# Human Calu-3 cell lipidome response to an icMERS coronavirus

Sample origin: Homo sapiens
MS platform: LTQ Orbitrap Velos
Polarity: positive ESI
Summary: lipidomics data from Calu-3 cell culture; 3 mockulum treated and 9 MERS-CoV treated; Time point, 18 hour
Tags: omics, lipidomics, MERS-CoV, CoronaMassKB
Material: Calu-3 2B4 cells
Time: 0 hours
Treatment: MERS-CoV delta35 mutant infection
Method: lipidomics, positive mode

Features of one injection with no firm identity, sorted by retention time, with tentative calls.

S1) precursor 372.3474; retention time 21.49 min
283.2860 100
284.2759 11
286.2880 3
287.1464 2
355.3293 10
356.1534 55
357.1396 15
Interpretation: Best ion formula, uncertain: C22H46NO3+.

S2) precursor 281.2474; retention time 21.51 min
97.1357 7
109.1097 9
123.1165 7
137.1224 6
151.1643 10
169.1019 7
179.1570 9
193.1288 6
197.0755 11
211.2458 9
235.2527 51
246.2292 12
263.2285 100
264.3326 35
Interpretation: The ion is C18H33O2+. This scan alone may not settle the call. Some main peaks are unassigned, so the spectrum may be mixed.

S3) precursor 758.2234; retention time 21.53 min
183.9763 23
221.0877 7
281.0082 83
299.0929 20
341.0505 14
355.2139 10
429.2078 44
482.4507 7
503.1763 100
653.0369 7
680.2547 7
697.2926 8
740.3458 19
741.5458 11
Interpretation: Likely siloxane background ion. This scan alone may not settle the call.

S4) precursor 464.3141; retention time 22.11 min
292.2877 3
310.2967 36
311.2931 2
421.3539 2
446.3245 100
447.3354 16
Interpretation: The ion is C23H47NO6P+. This scan alone may not settle the call. Some main peaks are unassigned, so the spectrum may be mixed.

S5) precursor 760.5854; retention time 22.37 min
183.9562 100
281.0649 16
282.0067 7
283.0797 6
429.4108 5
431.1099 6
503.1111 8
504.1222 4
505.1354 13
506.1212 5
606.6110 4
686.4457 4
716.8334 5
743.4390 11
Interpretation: Best ion formula, uncertain: C42H83NO8P+.

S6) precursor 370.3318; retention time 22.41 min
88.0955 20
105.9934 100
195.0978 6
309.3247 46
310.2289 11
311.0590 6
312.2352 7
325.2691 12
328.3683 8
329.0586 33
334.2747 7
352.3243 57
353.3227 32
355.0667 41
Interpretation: The ion is C22H44NO3+. This scan alone may not settle the call.

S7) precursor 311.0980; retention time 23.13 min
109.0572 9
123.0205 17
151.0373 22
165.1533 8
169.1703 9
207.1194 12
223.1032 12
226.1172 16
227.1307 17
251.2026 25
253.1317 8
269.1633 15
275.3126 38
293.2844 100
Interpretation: Likely siloxane background ion. This scan alone may not settle the call.

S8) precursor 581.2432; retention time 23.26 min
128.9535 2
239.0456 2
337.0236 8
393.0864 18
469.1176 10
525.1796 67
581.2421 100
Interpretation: Losses from the precursor: C4H8 to 525.1796. Formula candidates: C38H33N2O4+ (score 0.24, explains 78%).

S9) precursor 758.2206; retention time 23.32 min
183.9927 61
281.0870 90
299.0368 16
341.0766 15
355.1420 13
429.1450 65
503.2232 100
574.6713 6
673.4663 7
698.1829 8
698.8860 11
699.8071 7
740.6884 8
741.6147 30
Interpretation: Likely siloxane background ion. This scan alone may not settle the call.

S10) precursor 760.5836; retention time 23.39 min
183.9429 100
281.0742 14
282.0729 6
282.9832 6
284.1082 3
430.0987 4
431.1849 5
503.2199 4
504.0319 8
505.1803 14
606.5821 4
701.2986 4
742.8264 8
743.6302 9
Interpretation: The ion is C42H83NO8P+. This scan alone may not settle the call. Some main peaks are unassigned, so the spectrum may be mixed.

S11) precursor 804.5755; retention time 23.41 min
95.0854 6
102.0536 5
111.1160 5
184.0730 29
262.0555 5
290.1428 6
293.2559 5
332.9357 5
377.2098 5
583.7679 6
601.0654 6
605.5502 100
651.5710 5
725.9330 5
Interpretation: C43H83NO10P+; most likely C43H82NO10P as [M+H]+. No structure assigned.
Assigned peaks: 95.0854: C7H11+ | 111.1160: C8H15+ | 184.0730: C5H15NO4P+ | 605.5502: C39H73O4+
Possible structures for C43H82NO10P [M+H]+ (probability): CCCCCCCCC=CCCCCCCCC(=O)OC(COC(=O)CCCCCCCCCCCCCCCCC)COP(=O)(O)OCCNCC(=O)O: 0.30 | PT(18:0/18:1(9Z)), CCCCCCCCC=CCCCCCCCC(=O)OC(COC(=O)CCCCCCCCCCCCCCCCC)COP(=O)(O)OC(C)C(N)C(=O)O: 0.11 | CCCCCCCCC=CCCCCCCCC(=O)OC(COC(=O)CCCCCCCCCCCCCCCCC)COP(=O)(O)OCC(NC)C(=O)O: 0.06 | not listed: 0.53

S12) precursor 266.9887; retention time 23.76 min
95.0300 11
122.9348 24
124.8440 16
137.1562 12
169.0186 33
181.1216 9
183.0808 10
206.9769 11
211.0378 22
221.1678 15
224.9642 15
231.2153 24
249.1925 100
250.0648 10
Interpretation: Likely inorganic or metal-containing ion. This scan alone may not settle the call.

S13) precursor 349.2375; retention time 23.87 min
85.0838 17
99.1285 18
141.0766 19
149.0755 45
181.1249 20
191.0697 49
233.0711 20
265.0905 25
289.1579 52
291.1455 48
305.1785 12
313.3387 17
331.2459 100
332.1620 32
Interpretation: Best ion formula, uncertain: C21H33O4+. This scan alone may not settle the call. Some main peaks are unassigned, so the spectrum may be mixed.

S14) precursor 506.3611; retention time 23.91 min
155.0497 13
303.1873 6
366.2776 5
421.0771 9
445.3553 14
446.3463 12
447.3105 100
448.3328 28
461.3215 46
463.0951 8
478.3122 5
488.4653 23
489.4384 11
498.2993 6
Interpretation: The ion is C26H53NO6P+. This scan alone may not settle the call.

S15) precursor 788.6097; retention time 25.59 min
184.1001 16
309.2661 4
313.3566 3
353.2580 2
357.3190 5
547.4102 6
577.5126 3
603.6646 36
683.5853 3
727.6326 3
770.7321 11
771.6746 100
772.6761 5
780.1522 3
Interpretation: Best ion formula, uncertain: C40H86NO13+. This scan alone may not settle the call. Some main peaks are unassigned, so the spectrum may be mixed.

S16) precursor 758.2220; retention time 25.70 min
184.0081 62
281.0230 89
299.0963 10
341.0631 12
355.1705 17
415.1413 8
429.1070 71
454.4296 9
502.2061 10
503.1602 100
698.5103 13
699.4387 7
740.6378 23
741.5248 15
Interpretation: Likely siloxane background ion. This scan alone may not settle the call.

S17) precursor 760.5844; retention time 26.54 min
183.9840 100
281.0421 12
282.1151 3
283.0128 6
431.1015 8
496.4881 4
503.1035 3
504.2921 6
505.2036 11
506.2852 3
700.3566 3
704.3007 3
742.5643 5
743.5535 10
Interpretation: Best ion formula, uncertain: C42H83NO8P+. This scan alone may not settle the call. Some main peaks are unassigned, so the spectrum may be mixed.

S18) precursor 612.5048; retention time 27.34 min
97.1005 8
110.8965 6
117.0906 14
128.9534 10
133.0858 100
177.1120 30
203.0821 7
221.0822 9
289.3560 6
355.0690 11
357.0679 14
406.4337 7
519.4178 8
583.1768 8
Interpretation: Small ions: 133.0858 C6H13O3+, 117.0906 C6H13O2+, 97.1005 C7H13+.

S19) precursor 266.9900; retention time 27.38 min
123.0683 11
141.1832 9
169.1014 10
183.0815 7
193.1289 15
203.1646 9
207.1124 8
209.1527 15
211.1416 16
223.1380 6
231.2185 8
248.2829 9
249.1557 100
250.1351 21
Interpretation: Likely inorganic or metal-containing ion. This scan alone may not settle the call.

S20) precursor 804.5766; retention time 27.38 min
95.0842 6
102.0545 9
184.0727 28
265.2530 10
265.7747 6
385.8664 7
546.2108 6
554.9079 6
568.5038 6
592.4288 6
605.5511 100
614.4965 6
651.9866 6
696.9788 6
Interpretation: Best ion formula, uncertain: C43H83NO10P+. This scan alone may not settle the call.
Assigned peaks: 102.0545: C4H8NO2+ | 184.0727: C5H15NO4P+ | 265.2530: C18H33O+ | 605.5511: C39H73O4+ | 614.4965: C35H68NO7+
Possible structures for C43H82NO10P [M+H]+ (probability): CCCCCCCCC=CCCCCCCCC(=O)OC(COC(=O)CCCCCCCCCCCCCCCCC)COP(=O)(O)OCCNCC(=O)O: 0.17 | PT(18:0/18:1(9Z)), CCCCCCCCC=CCCCCCCCC(=O)OC(COC(=O)CCCCCCCCCCCCCCCCC)COP(=O)(O)OC(C)C(N)C(=O)O: 0.06 | not listed: 0.77

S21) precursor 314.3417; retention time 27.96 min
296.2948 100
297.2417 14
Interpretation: The ion is C20H44NO+. This scan alone may not settle the call. Some main peaks are unassigned, so the spectrum may be mixed.

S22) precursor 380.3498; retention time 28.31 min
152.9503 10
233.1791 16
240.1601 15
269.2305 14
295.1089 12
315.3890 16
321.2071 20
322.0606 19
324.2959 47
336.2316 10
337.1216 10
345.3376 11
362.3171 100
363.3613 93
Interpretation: Best ion formula, uncertain: C22H47NNaO2+. This ion alone may not settle the call.

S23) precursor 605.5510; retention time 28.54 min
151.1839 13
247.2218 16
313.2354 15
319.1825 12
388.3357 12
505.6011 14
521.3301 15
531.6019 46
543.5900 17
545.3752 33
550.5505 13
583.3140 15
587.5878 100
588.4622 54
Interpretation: The ion is C39H73O4+. This scan alone may not settle the call.

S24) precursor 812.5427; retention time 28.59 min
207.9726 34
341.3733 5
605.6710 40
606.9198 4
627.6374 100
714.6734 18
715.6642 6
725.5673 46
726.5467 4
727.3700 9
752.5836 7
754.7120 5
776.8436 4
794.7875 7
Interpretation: Best ion formula, uncertain: C44H79NO10P+. Some main peaks are unassigned, so the spectrum may be mixed.

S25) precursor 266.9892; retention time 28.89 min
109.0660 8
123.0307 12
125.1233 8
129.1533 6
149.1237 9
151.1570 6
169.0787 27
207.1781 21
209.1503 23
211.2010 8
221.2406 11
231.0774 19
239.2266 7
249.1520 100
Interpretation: Likely inorganic or metal-containing ion. This scan alone may not settle the call.

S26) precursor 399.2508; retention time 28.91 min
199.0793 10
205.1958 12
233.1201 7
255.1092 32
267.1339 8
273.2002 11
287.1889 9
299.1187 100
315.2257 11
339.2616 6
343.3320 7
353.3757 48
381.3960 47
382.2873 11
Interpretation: Best ion formula, uncertain: C18H40O7P+. This scan alone may not settle the call. Some main peaks are unassigned, so the spectrum may be mixed.

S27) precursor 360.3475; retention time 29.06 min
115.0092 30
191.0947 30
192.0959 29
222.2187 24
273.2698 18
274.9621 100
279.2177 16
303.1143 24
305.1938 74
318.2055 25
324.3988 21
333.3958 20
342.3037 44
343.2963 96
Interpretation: Best ion formula, uncertain: C21H46NO3+. This scan alone may not settle the call. Some main peaks are unassigned, so the spectrum may be mixed.

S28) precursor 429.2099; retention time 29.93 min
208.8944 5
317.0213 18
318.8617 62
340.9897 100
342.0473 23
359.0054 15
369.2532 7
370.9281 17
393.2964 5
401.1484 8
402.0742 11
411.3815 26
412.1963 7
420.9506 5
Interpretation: The ion is C20H38NaO4S2+. This ion alone may not settle the call.

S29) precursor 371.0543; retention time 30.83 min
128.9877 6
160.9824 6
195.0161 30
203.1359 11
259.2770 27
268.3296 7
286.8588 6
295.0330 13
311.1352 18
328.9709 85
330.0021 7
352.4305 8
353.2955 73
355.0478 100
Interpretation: Likely metal adduct ion. This scan alone may not settle the call.
